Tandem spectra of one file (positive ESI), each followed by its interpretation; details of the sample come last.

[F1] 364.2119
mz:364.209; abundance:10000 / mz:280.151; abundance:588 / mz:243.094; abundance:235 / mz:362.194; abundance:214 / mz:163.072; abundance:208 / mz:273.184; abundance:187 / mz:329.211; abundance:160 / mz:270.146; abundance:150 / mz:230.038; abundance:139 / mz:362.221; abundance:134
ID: Ion formula probably C18H31NNaO5+. This ion alone may not settle the call. (p = 0.79). tR 263 s.
Peak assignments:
- 364.209 precursor
- 163.072 C8H12NaO2+

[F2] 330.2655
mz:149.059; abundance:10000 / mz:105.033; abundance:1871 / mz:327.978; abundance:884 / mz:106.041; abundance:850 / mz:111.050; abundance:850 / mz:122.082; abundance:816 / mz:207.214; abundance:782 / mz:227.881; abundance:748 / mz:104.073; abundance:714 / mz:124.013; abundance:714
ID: C18H36NO4+; most likely C18H32O4 as [M+NH4]+. No structure assigned. This scan alone may not settle the call. (p = 0.81). tR 306 s.
Peak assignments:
- 149.059 C9H9O2+
- 105.033 C7H5O+

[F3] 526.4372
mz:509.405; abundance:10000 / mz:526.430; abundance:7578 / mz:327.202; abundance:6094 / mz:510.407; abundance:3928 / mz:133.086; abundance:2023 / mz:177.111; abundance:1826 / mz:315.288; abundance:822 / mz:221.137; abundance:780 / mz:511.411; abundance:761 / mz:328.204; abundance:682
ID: C27H60NO8+; most likely C27H56O8 as [M+NH4]+. No structure assigned. Class: Organooxygen compounds. (p = 0.89). tR 406 s.
Candidates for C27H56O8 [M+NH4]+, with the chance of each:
- CCCCCCCCCCCCCOCCOCCOCCOCCOCCOCCOCCO (0.23)
- CC(C)CCCCCCCCCCOCCOCCOCCOCCOCCOCCOCCO (0.16)
- something else (0.61)
Peak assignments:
- 526.430 precursor
- 509.405 C27H57O8+ (loss of NH3)
- 327.202 C14H31O8+

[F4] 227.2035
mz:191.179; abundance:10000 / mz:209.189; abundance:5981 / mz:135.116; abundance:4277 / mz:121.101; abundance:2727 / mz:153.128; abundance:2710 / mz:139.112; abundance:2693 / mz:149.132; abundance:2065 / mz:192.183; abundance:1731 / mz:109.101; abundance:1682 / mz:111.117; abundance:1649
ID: [M+H]+ of C14H26O2; a weak lead is delta-Tetradecalactone, CCCCCCCCCC1CCCC(=O)O1 or something close to it. (p = 0.51). tR 392 s.
Candidates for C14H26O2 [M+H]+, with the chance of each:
- delta-Tetradecalactone, CCCCCCCCCC1CCCC(=O)O1 (0.36)
- gamma-Tetradecalactone, CCCCCCCCCCC1CCC(=O)O1 (0.07)
- 8-heptyloxocan-2-one, CCCCCCCC1CCCCCC(=O)O1 (0.04)
- something else (0.53)
Peak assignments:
- 209.189 C14H25O+ (loss of H2O)
- 191.179 C14H23+ (loss of 2 H2O)
- 153.128 C10H17O+ (loss of C4H10O)
- 149.132 C11H17+ (loss of C3H10O2)
- 139.112 C9H15O+ (loss of C5H12O)
- 121.101 C9H13+
- 111.117 C8H15+
- 109.101 C8H13+

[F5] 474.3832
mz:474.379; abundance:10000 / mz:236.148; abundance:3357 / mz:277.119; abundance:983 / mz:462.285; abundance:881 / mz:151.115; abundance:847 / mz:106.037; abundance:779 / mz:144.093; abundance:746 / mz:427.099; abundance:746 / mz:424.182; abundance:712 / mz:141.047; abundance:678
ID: Ion formula probably C26H52NO6+. This scan alone may not settle the call. tR 371 s.

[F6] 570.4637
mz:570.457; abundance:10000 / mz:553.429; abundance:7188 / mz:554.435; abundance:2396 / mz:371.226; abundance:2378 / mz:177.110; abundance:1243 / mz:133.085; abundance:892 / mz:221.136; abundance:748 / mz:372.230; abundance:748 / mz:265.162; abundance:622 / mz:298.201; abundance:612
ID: Ion formula probably C29H64NO9+. (p = 0.62). tR 404 s.
Candidates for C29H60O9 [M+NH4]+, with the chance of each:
- CCCCCCCCCCCCCOCCOCCOCCOCCOCCOCCOCCOCCO (0.28)
- CC(C)CCCCCCCCCCOCCOCCOCCOCCOCCOCCOCCOCCO (0.04)
- something else (0.68)
Peak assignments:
- 570.457 precursor
- 553.429 C29H61O9+ (loss of NH3)
- 371.226 C16H35O9+
- 298.201 C16H28NO4+
- 265.162 C12H25O6+
- 221.136 C10H21O5+
- 177.110 C8H17O4+
- 133.085 C6H13O3+

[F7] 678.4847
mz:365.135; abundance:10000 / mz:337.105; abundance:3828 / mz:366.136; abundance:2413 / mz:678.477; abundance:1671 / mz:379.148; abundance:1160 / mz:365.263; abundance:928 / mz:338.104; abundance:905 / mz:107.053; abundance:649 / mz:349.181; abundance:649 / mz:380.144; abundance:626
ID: Ion formula probably C35H68NO11+. This scan alone may not settle the call. tR 383 s.

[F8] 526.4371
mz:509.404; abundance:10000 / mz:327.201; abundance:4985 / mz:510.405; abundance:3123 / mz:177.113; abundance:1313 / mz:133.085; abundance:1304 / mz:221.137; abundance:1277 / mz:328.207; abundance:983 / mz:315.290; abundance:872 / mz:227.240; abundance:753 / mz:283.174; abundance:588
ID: C27H60NO8+; most likely C27H56O8 as [M+NH4]+. No structure assigned. Class: Organooxygen compounds. (p = 0.87). tR 405 s.
Candidates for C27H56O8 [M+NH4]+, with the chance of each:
- CCCCCCCCCCCCCOCCOCCOCCOCCOCCOCCOCCO (0.22)
- CC(C)CCCCCCCCCCOCCOCCOCCOCCOCCOCCOCCO (0.16)
- something else (0.62)
Peak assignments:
- 509.404 C27H57O8+ (loss of NH3)
- 327.201 C14H31O8+
- 283.174 C12H27O7+

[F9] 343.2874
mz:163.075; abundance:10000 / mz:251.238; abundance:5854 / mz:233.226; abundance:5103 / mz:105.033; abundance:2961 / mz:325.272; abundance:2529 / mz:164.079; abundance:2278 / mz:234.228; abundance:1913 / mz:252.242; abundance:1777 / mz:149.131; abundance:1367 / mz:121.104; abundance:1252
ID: Ion formula probably C20H39O4+. (p = 0.60). tR 427 s.
Peak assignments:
- 325.272 C20H37O3+ (loss of H2O)
- 251.238 C17H31O+ (loss of C3H8O3)
- 233.226 C17H29+
- 149.131 C11H17+
- 105.033 C7H5O+

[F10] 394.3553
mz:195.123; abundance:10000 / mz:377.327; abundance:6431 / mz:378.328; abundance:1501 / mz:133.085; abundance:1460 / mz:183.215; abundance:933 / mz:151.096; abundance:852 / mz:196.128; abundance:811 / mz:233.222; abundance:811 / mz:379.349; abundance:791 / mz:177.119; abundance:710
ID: C21H48NO5+; most likely C21H44O5 as [M+NH4]+. No structure assigned. (p = 0.75). tR 411 s.
Candidates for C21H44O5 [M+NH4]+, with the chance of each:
- 2-[2-[2-(2-tridecoxyethoxy)ethoxy]ethoxy]ethanol, CCCCCCCCCCCCCOCCOCCOCCOCCO (0.10)
- something else (0.90)
Peak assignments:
- 377.327 C21H45O5+ (loss of NH3)
- 195.123 C8H19O5+
- 151.096 C6H15O4+

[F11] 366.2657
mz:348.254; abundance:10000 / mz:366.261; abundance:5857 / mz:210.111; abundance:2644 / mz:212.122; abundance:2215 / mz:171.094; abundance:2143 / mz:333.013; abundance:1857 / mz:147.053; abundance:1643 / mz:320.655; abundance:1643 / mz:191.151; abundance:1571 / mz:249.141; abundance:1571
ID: Ion formula probably C21H36NO4+. This scan alone may not settle the call. tR 296 s.

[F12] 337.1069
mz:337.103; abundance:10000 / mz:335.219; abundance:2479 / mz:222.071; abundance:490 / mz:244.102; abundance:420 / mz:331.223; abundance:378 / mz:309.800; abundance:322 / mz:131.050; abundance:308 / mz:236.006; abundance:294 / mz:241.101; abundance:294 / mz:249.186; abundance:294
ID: Ion formula probably C18H18NaO5+. This ion alone may not settle the call. tR 316 s.

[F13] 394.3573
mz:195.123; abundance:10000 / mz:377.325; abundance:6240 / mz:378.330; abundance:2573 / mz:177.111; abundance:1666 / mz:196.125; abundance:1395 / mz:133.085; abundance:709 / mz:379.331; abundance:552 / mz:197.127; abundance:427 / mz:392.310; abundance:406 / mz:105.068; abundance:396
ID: C21H48NO5+; most likely C21H44O5 as [M+NH4]+. No structure assigned. Class: Organooxygen compounds. (p = 0.87). tR 408 s.
Candidates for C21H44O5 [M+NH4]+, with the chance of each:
- 2-[2-[2-(2-tridecoxyethoxy)ethoxy]ethoxy]ethanol, CCCCCCCCCCCCCOCCOCCOCCOCCO (0.24)
- 2-[2-[2-[2-(11-methyldodecoxy)ethoxy]ethoxy]ethoxy]ethanol, CC(C)CCCCCCCCCCOCCOCCOCCOCCO (0.03)
- something else (0.73)
Peak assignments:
- 377.325 C21H45O5+ (loss of NH3)
- 195.123 C8H19O5+

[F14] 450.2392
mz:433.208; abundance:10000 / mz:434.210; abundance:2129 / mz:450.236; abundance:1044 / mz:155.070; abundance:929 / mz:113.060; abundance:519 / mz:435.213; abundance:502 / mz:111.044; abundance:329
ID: [M+NH4]+ of C20H32O10; best candidate, uncertain: 1,4,7,14,17,20-hexaoxacyclohexacosane-8,13,21,26-tetrone, O=C1CCCCC(=O)OCCOCCOC(=O)CCCCC(=O)OCCOCCO1. Class: Carboxylic acids and derivatives. (p = 0.69). tR 242 s.
Candidates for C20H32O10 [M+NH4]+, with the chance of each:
- 1,4,7,14,17,20-hexaoxacyclohexacosane-8,13,21,26-tetrone, O=C1CCCCC(=O)OCCOCCOC(=O)CCCCC(=O)OCCOCCO1 (0.69)
- something else (0.31)
Peak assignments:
- 450.236 precursor
- 433.208 C20H33O10+ (loss of NH3)
- 155.070 C8H11O3+
- 113.060 C6H9O2+

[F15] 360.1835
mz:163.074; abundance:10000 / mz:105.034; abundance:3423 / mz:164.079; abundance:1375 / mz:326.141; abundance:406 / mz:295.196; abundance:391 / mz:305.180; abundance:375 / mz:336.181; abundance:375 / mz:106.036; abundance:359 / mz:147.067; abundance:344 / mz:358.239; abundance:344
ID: [M+NH4]+ of C20H22O5; probably Di(propylene glycol) dibenzoate, CC(COCC(C)OC(=O)c1ccccc1)OC(=O)c1ccccc1 or a near isomer. Class: Benzene and substituted derivatives. (p = 0.81). tR 50 s.
Candidates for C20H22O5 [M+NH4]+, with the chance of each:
- Di(propylene glycol) dibenzoate, CC(COCC(C)OC(=O)c1ccccc1)OC(=O)c1ccccc1 (0.31)
- 2-(2-benzoyloxypropoxy)propyl benzoate, CC(COC(=O)c1ccccc1)OCC(C)OC(=O)c1ccccc1 (0.14)
- 2-(1-benzoyloxypropan-2-yloxy)propyl benzoate, CC(COC(=O)c1ccccc1)OC(C)COC(=O)c1ccccc1 (0.06)
- 3-(3-benzoyloxypropoxy)propyl benzoate, O=C(OCCCOCCCOC(=O)c1ccccc1)c1ccccc1 (0.04)
- something else (0.45)
Peak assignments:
- 163.074 C10H11O2+
- 105.034 C7H5O+

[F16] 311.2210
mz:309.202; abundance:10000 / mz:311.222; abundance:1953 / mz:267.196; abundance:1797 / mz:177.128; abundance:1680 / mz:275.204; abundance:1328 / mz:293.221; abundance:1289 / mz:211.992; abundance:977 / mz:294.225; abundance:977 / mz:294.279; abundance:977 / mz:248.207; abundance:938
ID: Ion formula probably C18H31O4+. This scan alone may not settle the call. Much of the strong signal is not assigned to this ion. tR 293 s.

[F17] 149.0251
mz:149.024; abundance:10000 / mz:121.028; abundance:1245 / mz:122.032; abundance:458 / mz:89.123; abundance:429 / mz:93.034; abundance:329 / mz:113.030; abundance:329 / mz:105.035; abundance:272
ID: Ion formula probably C8H5O3+. (p = 0.89). tR 376 s.
Peak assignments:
- 149.024 precursor
- 121.028 C7H5O2+ (loss of CO)
- 93.034 C6H5O+ (loss of C2O2)

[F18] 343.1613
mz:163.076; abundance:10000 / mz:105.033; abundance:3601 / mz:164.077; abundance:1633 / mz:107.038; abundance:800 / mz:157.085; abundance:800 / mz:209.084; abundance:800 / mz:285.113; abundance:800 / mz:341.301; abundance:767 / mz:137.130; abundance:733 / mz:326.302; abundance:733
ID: Ion formula probably C19H23N2O4+. This scan alone may not settle the call. (p = 0.69). tR 301 s.
Peak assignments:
- 285.113 C17H17O4+ (loss of C2H6N2)
- 163.076 C10H11O2+
- 157.085 C8H13O3+
- 137.130 C10H17+
- 105.033 C7H5O+

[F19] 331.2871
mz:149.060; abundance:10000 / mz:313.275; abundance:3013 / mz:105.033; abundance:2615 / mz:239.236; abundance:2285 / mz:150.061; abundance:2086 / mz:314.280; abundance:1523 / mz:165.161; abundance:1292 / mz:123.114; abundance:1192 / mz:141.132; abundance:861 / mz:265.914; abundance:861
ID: Ion formula probably C19H39O4+. tR 426 s.

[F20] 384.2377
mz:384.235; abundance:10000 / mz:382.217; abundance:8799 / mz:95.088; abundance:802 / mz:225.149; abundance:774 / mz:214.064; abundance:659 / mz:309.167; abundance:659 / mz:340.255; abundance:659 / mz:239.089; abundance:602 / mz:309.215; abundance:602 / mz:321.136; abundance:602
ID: Ion formula probably C18H35NNaO6+. This ion alone may not settle the call. tR 160 s.

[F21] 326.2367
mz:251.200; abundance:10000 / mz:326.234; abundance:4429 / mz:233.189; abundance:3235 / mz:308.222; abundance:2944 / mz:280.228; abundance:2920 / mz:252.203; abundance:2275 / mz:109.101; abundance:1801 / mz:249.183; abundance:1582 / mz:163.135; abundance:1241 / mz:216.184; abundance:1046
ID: Ion formula probably C18H32NO4+. (p = 0.80). tR 171 s.
Peak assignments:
- 326.234 precursor
- 308.222 C18H30NO3+ (loss of H2O)
- 280.228 C17H30NO2+ (loss of CH2O2)
- 251.200 C16H27O2+ (loss of C2H5NO2)
- 249.183 C16H25O2+ (loss of C2H7NO2)
- 233.189 C16H25O+ (loss of C2H7NO3)
- 109.101 C8H13+

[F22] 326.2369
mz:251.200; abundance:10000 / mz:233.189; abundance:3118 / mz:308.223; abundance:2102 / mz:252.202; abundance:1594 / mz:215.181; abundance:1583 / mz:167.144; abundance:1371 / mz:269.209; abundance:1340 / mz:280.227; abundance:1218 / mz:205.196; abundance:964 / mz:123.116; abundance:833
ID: Ion formula probably C18H32NO4+. (p = 0.80). tR 242 s.
Peak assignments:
- 308.223 C18H30NO3+ (loss of H2O)
- 280.227 C17H30NO2+ (loss of CH2O2)
- 269.209 C16H29O3+ (loss of C2H3NO)
- 251.200 C16H27O2+ (loss of C2H5NO2)
- 233.189 C16H25O+ (loss of C2H7NO3)
- 205.196 C15H25+
- 167.144 C11H19O+
- 123.116 C9H15+

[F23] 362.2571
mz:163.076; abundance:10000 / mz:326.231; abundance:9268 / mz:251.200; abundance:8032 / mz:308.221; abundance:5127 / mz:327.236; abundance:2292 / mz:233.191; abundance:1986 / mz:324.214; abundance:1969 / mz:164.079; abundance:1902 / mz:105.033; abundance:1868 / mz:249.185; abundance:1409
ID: C18H36NO6+; most likely C18H35NO6 as [M+H]+. No structure assigned. (p = 0.78). tR 155 s.
Peak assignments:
- 326.231 C18H32NO4+ (loss of 2 H2O)
- 308.221 C18H30NO3+ (loss of 3 H2O)
- 251.200 C16H27O2+
- 249.185 C16H25O2+
- 233.191 C16H25O+
- 163.076 C10H11O2+
- 105.033 C7H5O+

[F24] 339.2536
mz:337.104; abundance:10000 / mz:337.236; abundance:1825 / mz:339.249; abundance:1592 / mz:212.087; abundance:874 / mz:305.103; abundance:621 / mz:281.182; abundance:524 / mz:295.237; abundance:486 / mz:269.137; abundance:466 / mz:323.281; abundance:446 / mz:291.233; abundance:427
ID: Ion formula probably C18H36NaO4+. This scan alone may not settle the call. Much of the strong signal is not assigned to this ion. tR 335 s.

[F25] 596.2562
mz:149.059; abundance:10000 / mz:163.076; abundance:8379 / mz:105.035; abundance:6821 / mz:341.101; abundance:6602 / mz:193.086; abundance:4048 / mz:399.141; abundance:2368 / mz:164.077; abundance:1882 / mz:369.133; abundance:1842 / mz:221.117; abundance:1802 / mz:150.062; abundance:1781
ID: C32H38NO10+; most likely C32H34O10 as [M+NH4]+. No structure assigned. (p = 0.84). tR 390 s.
Peak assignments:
- 399.141 C22H23O7+
- 369.133 C21H21O6+
- 341.101 C19H17O6+
- 221.117 C13H17O3+
- 193.086 C11H13O3+
- 163.076 C10H11O2+
- 149.059 C9H9O2+
- 105.035 C7H5O+

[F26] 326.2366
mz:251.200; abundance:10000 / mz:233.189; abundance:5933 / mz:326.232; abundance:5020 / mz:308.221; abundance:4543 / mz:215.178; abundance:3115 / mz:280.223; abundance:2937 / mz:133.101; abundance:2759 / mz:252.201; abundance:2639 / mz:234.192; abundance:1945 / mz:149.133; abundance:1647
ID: Ion formula probably C18H32NO4+. (p = 0.80). tR 213 s.
Peak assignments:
- 326.232 precursor
- 308.221 C18H30NO3+ (loss of H2O)
- 280.223 C17H30NO2+ (loss of CH2O2)
- 251.200 C16H27O2+ (loss of C2H5NO2)
- 233.189 C16H25O+ (loss of C2H7NO3)
- 215.178 C16H23+
- 149.133 C11H17+
- 133.101 C10H13+

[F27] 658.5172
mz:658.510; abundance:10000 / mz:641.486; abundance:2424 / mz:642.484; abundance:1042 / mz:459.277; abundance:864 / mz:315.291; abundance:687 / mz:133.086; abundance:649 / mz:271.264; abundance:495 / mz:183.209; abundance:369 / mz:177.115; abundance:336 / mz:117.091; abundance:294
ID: Ion formula probably C33H72NO11+. Class: Organooxygen compounds. (p = 0.79). tR 402 s.
Peak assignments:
- 658.510 precursor
- 641.486 C33H69O11+ (loss of NH3)
- 459.277 C20H43O11+
- 271.264 C17H35O2+
- 183.209 C13H27+
- 133.086 C6H13O3+
- 117.091 C6H13O2+

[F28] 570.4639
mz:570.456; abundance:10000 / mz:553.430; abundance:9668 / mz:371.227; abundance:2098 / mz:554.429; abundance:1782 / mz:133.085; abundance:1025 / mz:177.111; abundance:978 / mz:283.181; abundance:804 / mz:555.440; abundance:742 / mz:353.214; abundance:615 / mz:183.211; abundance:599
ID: Ion formula probably C29H64NO9+. (p = 0.62). tR 402 s.
Candidates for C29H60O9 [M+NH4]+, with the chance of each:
- CCCCCCCCCCCCCOCCOCCOCCOCCOCCOCCOCCOCCO (0.27)
- CC(C)CCCCCCCCCCOCCOCCOCCOCCOCCOCCOCCOCCO (0.04)
- something else (0.69)
Peak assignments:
- 570.456 precursor
- 554.429 C28H60NO9+ (loss of CH4)
- 553.430 C29H61O9+ (loss of NH3)
- 371.227 C16H35O9+
- 183.211 C13H27+
- 177.111 C8H17O4+
- 133.085 C6H13O3+

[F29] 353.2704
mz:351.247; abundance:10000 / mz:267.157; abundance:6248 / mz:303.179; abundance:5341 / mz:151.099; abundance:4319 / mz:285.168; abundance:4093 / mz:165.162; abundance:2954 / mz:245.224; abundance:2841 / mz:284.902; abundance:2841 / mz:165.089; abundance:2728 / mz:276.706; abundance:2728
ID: Ion formula probably C21H37O4+. This scan alone may not settle the call. tR 420 s.

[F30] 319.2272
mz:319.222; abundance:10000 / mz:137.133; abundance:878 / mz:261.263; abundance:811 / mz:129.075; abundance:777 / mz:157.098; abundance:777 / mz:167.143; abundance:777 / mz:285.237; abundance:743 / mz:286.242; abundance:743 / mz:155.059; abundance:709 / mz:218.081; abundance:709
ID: Ion formula probably C18H32NaO3+. This ion alone may not settle the call. tR 385 s.

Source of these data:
Sample origin: Homo sapiens
Instrument: maXis
Sample: material: skin swab
Study: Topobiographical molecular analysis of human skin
